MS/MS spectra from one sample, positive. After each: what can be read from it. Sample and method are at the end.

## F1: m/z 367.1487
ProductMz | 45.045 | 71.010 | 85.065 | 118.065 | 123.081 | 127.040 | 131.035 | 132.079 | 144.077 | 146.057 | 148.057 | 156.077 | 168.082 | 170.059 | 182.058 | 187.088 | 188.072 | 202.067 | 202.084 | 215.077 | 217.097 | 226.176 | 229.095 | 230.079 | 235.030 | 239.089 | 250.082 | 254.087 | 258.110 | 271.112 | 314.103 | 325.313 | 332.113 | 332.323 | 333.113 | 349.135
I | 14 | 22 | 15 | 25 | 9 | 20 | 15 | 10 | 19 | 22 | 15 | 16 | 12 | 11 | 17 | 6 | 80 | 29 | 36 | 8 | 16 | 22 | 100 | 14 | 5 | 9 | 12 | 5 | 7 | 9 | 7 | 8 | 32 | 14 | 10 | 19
Likely formula C17H22N2O7 ([M+H]+, ion C17H23N2O7+). Estimated probability 0.80.
Structure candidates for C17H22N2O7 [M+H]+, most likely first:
- 1-beta-D-Glucopyranosyl-L-tryptophan, NC(Cc1cn(C2OC(CO)C(O)C(O)C2O)c2ccccc12)C(=O)O 0.35
- something else 0.65
Assigned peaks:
- 85.065 C5H9O+
- 118.065 C8H8N+
- 123.081 C8H11O+
- 127.040 C6H7O3+
- 131.035 C5H7O4+
- 132.079 C9H10N+
- 170.059 C11H8NO+
- 182.058 C12H8NO+
- 187.088 C11H11N2O+
- 188.072 C11H10NO2+
- 202.067 C15H8N+
- 217.097 C12H13N2O2+
- 229.095 C13H13N2O2+
- 230.079 C13H12NO3+
- 258.110 C15H16NO3+
- 314.103 C17H16NO5+ (2 H2O + NH3 lost)
- 332.113 C17H18NO6+ (H2O + NH3 lost)

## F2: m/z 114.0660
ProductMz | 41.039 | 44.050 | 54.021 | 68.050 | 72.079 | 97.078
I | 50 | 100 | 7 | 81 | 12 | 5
Likely formula C4H7N3O ([M+H]+, ion C4H8N3O+). Estimated probability 0.89.
Structure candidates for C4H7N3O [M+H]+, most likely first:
- Creatinine, CN1CC(=O)NC1=N 0.23
- something else 0.77
Assigned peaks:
- 41.039 C3H5+ (CH3N3O lost)
- 44.050 C2H6N+ (C2H2N2O lost)

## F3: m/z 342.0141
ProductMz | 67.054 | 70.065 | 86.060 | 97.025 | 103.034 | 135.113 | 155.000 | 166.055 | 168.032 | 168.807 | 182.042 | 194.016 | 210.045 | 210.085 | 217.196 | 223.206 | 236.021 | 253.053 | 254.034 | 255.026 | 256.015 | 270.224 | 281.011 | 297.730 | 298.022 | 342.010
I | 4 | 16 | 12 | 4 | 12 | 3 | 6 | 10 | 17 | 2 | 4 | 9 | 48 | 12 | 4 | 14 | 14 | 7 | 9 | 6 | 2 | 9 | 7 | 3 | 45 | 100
Fragments with one fitting formula: 86.060 C4H8NO+, 70.065 C4H8N+.

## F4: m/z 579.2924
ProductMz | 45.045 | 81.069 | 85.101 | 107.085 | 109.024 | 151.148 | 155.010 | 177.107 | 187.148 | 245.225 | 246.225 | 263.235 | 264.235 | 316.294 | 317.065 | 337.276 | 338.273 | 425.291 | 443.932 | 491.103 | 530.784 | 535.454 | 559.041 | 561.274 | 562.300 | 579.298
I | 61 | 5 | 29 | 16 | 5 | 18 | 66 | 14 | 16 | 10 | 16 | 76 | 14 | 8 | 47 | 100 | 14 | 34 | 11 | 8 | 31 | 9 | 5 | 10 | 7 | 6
Tentatively the lipid LPI 18:2 (C27H49O12P, [M+H-H2O]+). Estimated probability 0.58.
Assigned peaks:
- 81.069 C6H9+
- 85.101 C6H13+
- 107.085 C8H11+
- 151.148 C11H19+
- 155.010 C3H8O5P+
- 187.148 C14H19+
- 245.225 C18H29+
- 263.235 C18H31O+
- 337.276 C21H37O3+
- 425.291 C24H41O6+
- 579.298 C27H48O11P+ (precursor)

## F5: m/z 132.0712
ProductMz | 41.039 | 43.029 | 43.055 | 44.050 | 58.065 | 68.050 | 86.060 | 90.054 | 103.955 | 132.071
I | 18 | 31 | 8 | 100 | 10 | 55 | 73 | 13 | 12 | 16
Fragments with one fitting formula: 58.065 C3H8N+.

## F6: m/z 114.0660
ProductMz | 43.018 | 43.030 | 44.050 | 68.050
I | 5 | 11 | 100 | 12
[M+H]+ of C4H7N3O, probably Creatinine, CN1CC(=O)NC1=N. Estimated probability 0.72.
Structure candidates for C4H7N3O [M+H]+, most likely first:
- Creatinine, CN1CC(=O)NC1=N 0.72
- Cc1[nH]c(N)nc1O (in silico) 0.03
- something else 0.25
Assigned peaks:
- 43.018 C2H3O+ (C2H5N3 lost)
- 44.050 C2H6N+ (C2H2N2O lost)

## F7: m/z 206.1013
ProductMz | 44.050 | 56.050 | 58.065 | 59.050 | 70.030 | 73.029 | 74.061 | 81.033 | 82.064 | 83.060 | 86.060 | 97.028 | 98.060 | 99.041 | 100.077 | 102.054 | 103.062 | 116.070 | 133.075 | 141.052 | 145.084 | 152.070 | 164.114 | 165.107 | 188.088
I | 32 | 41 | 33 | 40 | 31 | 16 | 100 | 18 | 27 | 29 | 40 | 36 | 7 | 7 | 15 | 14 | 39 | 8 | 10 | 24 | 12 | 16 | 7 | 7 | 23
Ion formula probably C8H16NO5+. A better scan would help confirm this. Estimated probability 0.69.
Assigned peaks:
- 44.050 C2H6N+
- 56.050 C3H6N+
- 58.065 C3H8N+
- 59.050 C3H7O+
- 70.030 C3H4NO+
- 73.029 C3H5O2+
- 74.061 C3H8NO+
- 81.033 C5H5O+
- 82.064 C5H8N+
- 86.060 C4H8NO+
- 97.028 C5H5O2+
- 98.060 C5H8NO+
- 100.077 C5H10NO+
- 102.054 C4H8NO2+
- 116.070 C5H10NO2+ (C3H6O3 lost)
- 145.084 C7H13O3+ (CH3NO2 lost)
- 152.070 C8H10NO2+ (3 H2O lost)

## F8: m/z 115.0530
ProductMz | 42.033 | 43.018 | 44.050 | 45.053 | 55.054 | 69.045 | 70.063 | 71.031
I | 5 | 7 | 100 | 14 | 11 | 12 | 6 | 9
Not annotated.

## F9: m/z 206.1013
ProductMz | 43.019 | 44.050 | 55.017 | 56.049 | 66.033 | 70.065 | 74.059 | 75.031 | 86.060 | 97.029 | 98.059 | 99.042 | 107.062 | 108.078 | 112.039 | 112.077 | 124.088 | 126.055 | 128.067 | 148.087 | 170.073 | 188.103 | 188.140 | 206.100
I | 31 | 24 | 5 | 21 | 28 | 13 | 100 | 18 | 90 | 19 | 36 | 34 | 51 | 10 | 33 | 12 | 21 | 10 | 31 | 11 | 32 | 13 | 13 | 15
Ion formula probably C8H16NO5+. Estimated probability 0.57.
Assigned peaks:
- 43.019 C2H3O+
- 44.050 C2H6N+
- 55.017 C3H3O+
- 56.049 C3H6N+
- 66.033 C4H4N+
- 70.065 C4H8N+
- 74.059 C3H8NO+
- 86.060 C4H8NO+
- 97.029 C5H5O2+
- 98.059 C5H8NO+
- 99.042 C5H7O2+
- 112.039 C5H6NO2+ (C3H10O3 lost)
- 112.077 C6H10NO+ (C2H6O4 lost)
- 126.055 C6H8NO2+ (C2H8O3 lost)
- 206.100 C8H16NO5+ (precursor)

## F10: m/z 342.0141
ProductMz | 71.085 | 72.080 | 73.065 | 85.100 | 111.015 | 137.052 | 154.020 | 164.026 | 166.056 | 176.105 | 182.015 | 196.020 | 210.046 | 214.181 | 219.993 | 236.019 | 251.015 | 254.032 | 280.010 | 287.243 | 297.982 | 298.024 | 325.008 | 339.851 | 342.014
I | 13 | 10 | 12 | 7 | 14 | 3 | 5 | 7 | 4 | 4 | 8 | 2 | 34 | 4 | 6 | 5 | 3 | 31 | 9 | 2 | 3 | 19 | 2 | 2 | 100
Precursor loses CO2 to 298.024. Fragments with one fitting formula: 85.100 C6H13+, 72.080 C4H10N+, 71.085 C5H11+.

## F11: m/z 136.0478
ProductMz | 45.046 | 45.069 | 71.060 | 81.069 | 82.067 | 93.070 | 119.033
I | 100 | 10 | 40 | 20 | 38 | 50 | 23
Fragments with one fitting formula: 71.060 C3H7N2+.

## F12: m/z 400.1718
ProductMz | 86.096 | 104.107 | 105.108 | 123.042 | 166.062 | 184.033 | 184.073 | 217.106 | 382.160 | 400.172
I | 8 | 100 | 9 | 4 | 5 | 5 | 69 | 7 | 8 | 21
Tentatively the lipid LPC 7:1;O2 (C15H30NO9P, [M+H]+). Estimated probability 0.50.
Assigned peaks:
- 86.096 C5H12N+
- 104.107 C5H14NO+
- 123.042 C7H7O2+
- 166.062 C5H13NO3P+
- 184.073 C5H15NO4P+
- 217.106 C10H17O5+
- 382.160 C15H29NO8P+ (H2O lost)
- 400.172 C15H31NO9P+ (precursor)

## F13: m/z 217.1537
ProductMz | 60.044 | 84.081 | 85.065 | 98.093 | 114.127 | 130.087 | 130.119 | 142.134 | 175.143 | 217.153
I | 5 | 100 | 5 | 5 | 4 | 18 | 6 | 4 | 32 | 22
[M+H]+ of C10H20N2O3; best candidate, uncertain: N2-acetyl,N6,N6-dimethyllysine, CC(=O)NC(CCCCN(C)C)C(=O)O. Class: Carboxylic acids and derivatives. Estimated probability 0.68.
Structure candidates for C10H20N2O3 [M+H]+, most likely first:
- N2-acetyl,N6,N6-dimethyllysine, CC(=O)NC(CCCCN(C)C)C(=O)O 0.68
- something else 0.32
Assigned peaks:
- 60.044 C2H6NO+
- 84.081 C5H10N+
- 85.065 C5H9O+
- 114.127 C7H16N+
- 130.087 C6H12NO2+ (C4H9NO lost)
- 175.143 C8H19N2O2+ (C2H2O lost)
- 217.153 C10H21N2O3+ (precursor)

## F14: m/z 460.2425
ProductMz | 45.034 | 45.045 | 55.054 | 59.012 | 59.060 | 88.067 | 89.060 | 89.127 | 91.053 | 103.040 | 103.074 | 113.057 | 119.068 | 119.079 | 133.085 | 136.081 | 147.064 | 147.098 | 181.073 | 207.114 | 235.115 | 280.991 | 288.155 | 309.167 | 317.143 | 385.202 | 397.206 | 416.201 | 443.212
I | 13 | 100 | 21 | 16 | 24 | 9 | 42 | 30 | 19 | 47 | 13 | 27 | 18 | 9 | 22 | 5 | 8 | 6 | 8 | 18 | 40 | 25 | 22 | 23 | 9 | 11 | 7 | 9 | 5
Candidate ion formulas, none certain: C24H34N3O6+ (86% of fragment height). If right, neutral C24H33N3O6, [M+H]+. Assuming C24H34N3O6+: assigned ions: 385.202 C23H29O5+, 309.167 C17H25O5+, 288.155 C12H22N3O5+, 207.114 C11H15N2O2+, 147.064 C6H11O4+, 103.074 C5H11O2+, 103.040 C4H7O3+, 91.053 C7H7+, 59.060 C2H7N2+, 59.012 C2H3O2+, 55.054 C4H7+, 45.034 C2H5O+.

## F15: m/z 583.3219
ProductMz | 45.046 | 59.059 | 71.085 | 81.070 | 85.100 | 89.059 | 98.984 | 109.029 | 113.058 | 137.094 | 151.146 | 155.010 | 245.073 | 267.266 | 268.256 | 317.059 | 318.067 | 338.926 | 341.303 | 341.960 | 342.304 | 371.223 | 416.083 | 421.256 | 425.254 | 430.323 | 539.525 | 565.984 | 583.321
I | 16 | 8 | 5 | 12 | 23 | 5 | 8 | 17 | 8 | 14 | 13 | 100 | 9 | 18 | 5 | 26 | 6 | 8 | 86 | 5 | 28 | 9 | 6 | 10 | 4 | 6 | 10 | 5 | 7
Tentatively the lipid LPI 18:0 (C27H53O12P, [M+H-H2O]+). Estimated probability 0.58.
Assigned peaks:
- 71.085 C5H11+
- 81.070 C6H9+
- 85.100 C6H13+
- 89.059 C4H9O2+
- 98.984 H4O4P+
- 109.029 C6H5O2+
- 137.094 C9H13O+
- 155.010 C3H8O5P+
- 267.266 C18H35O+
- 341.303 C21H41O3+
- 421.256 C24H37O6+
- 583.321 C27H52O11P+ (precursor)

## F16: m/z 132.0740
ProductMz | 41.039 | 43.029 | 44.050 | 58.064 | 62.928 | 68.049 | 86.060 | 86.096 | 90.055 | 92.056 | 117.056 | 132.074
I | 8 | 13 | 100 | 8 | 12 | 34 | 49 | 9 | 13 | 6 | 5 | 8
Fragments with one fitting formula: 58.064 C3H8N+.

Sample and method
Sample origin: Homo sapiens
Instrument: 6545 Q-TOF LC/MS
Dataset: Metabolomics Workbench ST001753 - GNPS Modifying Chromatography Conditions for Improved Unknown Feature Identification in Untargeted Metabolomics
